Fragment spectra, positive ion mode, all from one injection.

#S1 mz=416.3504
m/z 114.093 | 2 / 131.086 | 1 <C10H11+> / 147.117 | 2 <C11H15+> / 161.132 | 5 <C12H17+> / 162.136 | 1 / 167.071 | 3 / 205.088 | 1 / 253.195 | 1 / 255.210 | 7 <C19H27+ loss of C8H19NO2> / 256.211 | 1 / 271.203 | 3 <C19H27O+ loss of C8H19NO> / 273.220 | 14 <C19H29O+ loss of C8H17NO> / 274.221 | 3 / 396.326 | 2 / 398.340 | 7 <C27H44NO+ loss of H2O> / 399.346 | 4 / 414.336 | 16 / 416.351 | 100 <precursor>.
Call: The ion is C27H46NO2+. Possibly formed in the source. (p = 1.00). RT = 3.2 min

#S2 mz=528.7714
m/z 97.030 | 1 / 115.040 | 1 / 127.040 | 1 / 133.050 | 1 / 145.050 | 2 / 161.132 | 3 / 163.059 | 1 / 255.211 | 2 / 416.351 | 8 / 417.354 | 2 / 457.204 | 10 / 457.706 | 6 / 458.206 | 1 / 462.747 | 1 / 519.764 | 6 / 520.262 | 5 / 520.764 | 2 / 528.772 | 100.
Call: Fragments with one fitting formula: 161.132 C12H17+. Formula: undetermined. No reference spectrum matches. RT = 3.2 min

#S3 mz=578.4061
m/z 114.093 | 2 / 126.128 | 1 <C8H16N+> / 145.102 | 1 <C11H13+> / 147.118 | 1 <C11H15+> / 159.117 | 1 <C12H15+> / 161.132 | 4 <C12H17+> / 162.136 | 1 / 255.210 | 17 <C19H27+> / 256.213 | 3 / 273.220 | 2 <C19H29O+> / 435.273 | 4 <C25H39O6+ loss of C8H17NO> / 436.276 | 1 / 560.394 | 6 <C33H54NO6+ loss of H2O> / 561.394 | 3 / 576.388 | 1 / 578.406 | 100 <precursor>.
Call: Likely CC1CCC2(NC1)OC1CC3C4CCC5CC(OC6OC(CO)C(O)C(O)C6O)CCC5(C)C4CCC3(C)C1C2C or a close isomer (C33H55NO7, [M+H]+). Likely class: Steroids and steroid derivatives. (p = 0.71). RT = 3.2 min.
Candidates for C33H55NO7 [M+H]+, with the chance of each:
- CC1CCC2(NC1)OC1CC3C4CCC5CC(OC6OC(CO)C(O)C(O)C6O)CCC5(C)C4CCC3(C)C1C2C 71%
- other 29%

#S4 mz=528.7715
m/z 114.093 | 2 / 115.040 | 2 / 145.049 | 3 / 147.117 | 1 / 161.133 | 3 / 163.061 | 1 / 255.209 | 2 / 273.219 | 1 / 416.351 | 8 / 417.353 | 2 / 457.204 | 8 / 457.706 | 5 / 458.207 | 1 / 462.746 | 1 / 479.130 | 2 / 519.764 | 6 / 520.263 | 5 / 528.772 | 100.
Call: Fragments with one fitting formula: 161.133 C12H17+, 147.117 C11H15+. Formula: undetermined. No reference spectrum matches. RT = 3.2 min

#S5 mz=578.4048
m/z 107.086 | 1 <C8H11+> / 114.092 | 2 <C6H12NO+> / 126.128 | 2 <C8H16N+> / 133.102 | 1 <C10H13+> / 145.104 | 1 / 147.118 | 2 <C11H15+> / 161.132 | 5 <C12H17+> / 253.194 | 1 <C19H25+> / 255.211 | 19 <C19H27+> / 256.213 | 3 / 273.221 | 2 <C19H29O+> / 435.271 | 5 <C25H39O6+ loss of C8H17NO> / 436.276 | 2 / 535.244 | 1 / 560.392 | 8 <C33H54NO6+ loss of H2O> / 561.394 | 3 / 576.387 | 5 / 578.405 | 100 <precursor>.
Call: Tentatively CC1CCC2(NC1)OC1CC3C4CCC5CC(OC6OC(CO)C(O)C(O)C6O)CCC5(C)C4CCC3(C)C1C2C or a related isomer (C33H55NO7, [M+H]+). Likely class: Steroids and steroid derivatives. (p = 0.70). RT = 3.2 min.
Candidates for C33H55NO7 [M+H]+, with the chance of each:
- CC1CCC2(NC1)OC1CC3C4CCC5CC(OC6OC(CO)C(O)C(O)C6O)CCC5(C)C4CCC3(C)C1C2C 70%
- other 30%

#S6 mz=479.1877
m/z 109.103 | 8 / 135.117 | 8 <C10H15+> / 193.157 | 16 <C11H22NaO+> / 211.171 | 12 <C13H23O2+> / 231.134 | 11 <C13H20NaO2+> / 233.150 | 22 <C13H22NaO2+> / 271.043 | 10 / 393.186 | 11 <C19H30NaO7+ loss of C3H2O3> / 395.202 | 32 <C19H32NaO7+ loss of C3O3> / 396.207 | 6 / 411.168 | 20 / 419.203 | 9 / 435.199 | 42 <C21H32NaO8+ loss of CO2> / 436.197 | 8 / 437.213 | 100 / 438.216 | 18 / 453.177 | 9 / 479.187 | 54 <precursor>.
Call: Likely formula C22H32O10 ([M+Na]+, ion C22H32NaO10+). A better scan would help confirm this. (p = 0.90). RT = 3.3 min.
Candidates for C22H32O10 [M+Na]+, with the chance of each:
- CC1=CC(=O)CC(C)(C)C1C=CC(C)OC1OC(COC(=O)CC(=O)O)C(O)C(O)C1O (in silico) 15%
- other 85%

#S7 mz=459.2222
m/z 95.086 | 6 <C7H11+> / 109.103 | 28 / 119.087 | 12 / 123.081 | 7 <C8H11O+> / 133.102 | 15 <C10H13+> / 135.117 | 62 <C10H15+> / 137.097 | 19 <C9H13O+> / 145.051 | 8 / 149.132 | 12 <C11H17+> / 151.113 | 9 <C10H15O+> / 151.149 | 14 <C11H19+> / 175.148 | 38 <C13H19+> / 176.151 | 9 / 191.143 | 9 <C13H19O+> / 193.158 | 66 <C13H21O+> / 194.161 | 9 / 211.169 | 100 <C13H23O2+> / 212.173 | 11.
Call: Tentatively CC1=CC(=O)CC(C)(C)C1CCC(C)OC1OC(COC(=O)CC(=O)O)C(O)C(O)C1O or a related isomer (C22H34O10, [M+H]+). Likely class: Fatty Acyls. (p = 0.68). RT = 3.3 min.
Candidates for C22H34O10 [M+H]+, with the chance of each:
- CC1=CC(=O)CC(C)(C)C1CCC(C)OC1OC(COC(=O)CC(=O)O)C(O)C(O)C1O 68%
- other 32%

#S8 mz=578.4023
m/z 145.049 | 5 <C6H9O4+> / 147.117 | 5 <C11H15+> / 159.118 | 4 / 161.133 | 8 <C12H17+> / 181.124 | 4 / 215.180 | 11 <C16H23+> / 253.193 | 7 / 255.210 | 29 <C19H27+> / 256.214 | 8 / 273.220 | 8 <C19H29O+> / 416.350 | 8 <C27H46NO2+ loss of C6H10O5> / 435.273 | 14 <C25H39O6+ loss of C8H17NO> / 436.277 | 4 / 535.250 | 5 / 547.364 | 5 <C32H51O7+ loss of CH5N> / 560.390 | 10 <C33H54NO6+ loss of H2O> / 576.387 | 26 / 578.404 | 100 <precursor>.
Call: Tentatively CC1CCC2(NC1)OC1CC3C4CCC5CC(OC6OC(CO)C(O)C(O)C6O)CCC5(C)C4CCC3(C)C1C2C or a related isomer (C33H55NO7, [M+H]+). (p = 0.52). RT = 3.3 min.
Candidates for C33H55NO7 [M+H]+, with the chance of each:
- CC1CCC2(NC1)OC1CC3C4CCC5CC(OC6OC(CO)C(O)C(O)C6O)CCC5(C)C4CCC3(C)C1C2C 52%
- other 48%

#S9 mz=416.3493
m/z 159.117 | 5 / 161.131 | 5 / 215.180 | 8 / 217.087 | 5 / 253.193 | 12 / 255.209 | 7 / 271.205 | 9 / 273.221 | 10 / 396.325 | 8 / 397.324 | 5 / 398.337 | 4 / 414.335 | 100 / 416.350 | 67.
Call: The ion is C27H46NO2+. RT = 3.4 min

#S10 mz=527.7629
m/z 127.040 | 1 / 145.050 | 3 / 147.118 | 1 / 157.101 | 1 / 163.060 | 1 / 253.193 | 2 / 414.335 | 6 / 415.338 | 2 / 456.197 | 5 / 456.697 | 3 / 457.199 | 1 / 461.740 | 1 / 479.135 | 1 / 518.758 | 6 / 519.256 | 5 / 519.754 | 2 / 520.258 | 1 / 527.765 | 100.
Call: Fragments with one fitting formula: 147.118 C11H15+. Formula: undetermined. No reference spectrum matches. RT = 3.4 min

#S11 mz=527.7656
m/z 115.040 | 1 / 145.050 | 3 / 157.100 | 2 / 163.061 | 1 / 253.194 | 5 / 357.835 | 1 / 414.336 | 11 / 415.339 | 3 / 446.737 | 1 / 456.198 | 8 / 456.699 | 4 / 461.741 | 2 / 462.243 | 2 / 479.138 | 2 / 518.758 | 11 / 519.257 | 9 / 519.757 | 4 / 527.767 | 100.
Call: Formula: undetermined. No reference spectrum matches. RT = 3.4 min

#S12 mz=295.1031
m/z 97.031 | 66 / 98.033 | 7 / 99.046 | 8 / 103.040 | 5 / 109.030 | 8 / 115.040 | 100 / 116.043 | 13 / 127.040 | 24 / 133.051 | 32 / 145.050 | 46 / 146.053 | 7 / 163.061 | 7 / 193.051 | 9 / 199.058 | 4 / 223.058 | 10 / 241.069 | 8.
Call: Tentative composition C11H19O9+. Possibly formed in the source. RT = 3.4 min

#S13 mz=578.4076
m/z 114.093 | 9 / 126.129 | 6 / 145.102 | 4 <C11H13+> / 147.118 | 8 <C11H15+> / 159.117 | 5 <C12H15+> / 161.133 | 19 <C12H17+> / 253.195 | 13 <C19H25+> / 255.211 | 59 <C19H27+> / 256.214 | 14 / 273.221 | 8 <C19H29O+> / 435.274 | 20 <C25H39O6+ loss of C8H17NO> / 436.276 | 5 / 558.380 | 11 / 559.382 | 4 / 560.396 | 47 <C33H54NO6+ loss of H2O> / 561.397 | 16 / 576.392 | 91 / 578.409 | 100 <precursor>.
Call: Likely formula C33H55NO7 ([M+H]+, ion C33H56NO7+). Likely class: Steroids and steroid derivatives. (p = 0.88). RT = 3.4 min.
Candidates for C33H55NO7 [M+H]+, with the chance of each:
- CC1CCC2(NC1)OC1CC3C4CCC5CC(OC6OC(CO)C(O)C(O)C6O)CCC5(C)C4CCC3(C)C1C2C 47%
- Capsicastrine, CC1CCC(C(C)C2C(O)CC3C4CC=C5CC(OC6OC(CO)C(O)C(O)C6O)CCC5(C)C4CCC32C)NC1 19%
- other 34%

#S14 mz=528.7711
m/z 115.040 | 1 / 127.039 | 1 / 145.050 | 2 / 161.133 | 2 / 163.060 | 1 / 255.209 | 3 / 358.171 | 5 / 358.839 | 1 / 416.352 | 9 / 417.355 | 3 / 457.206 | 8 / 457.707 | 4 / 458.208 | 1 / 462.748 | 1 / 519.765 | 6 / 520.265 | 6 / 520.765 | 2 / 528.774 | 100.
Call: Fragments with one fitting formula: 161.133 C12H17+. Formula: undetermined. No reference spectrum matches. RT = 3.4 min

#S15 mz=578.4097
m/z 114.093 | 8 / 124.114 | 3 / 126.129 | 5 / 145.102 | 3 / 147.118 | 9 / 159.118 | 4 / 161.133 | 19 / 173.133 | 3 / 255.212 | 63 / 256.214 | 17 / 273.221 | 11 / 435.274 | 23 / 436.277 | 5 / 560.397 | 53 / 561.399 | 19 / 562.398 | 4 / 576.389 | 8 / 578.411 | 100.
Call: Mass differences fit H2O to 560.397. Fragments with one fitting formula: 161.133 C12H17+, 159.118 C12H15+, 145.102 C11H13+. Formula: undetermined. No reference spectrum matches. RT = 3.4 min

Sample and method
Sample origin: Solanum lycopersicum
Instrument: maXis
Preparation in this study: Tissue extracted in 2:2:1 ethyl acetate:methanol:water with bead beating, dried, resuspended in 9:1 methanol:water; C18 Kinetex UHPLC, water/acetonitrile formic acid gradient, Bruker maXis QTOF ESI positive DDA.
Method: maXis QTOF, C18, positive mode
Material: petiole
Project: 3D Nightshade MaXis
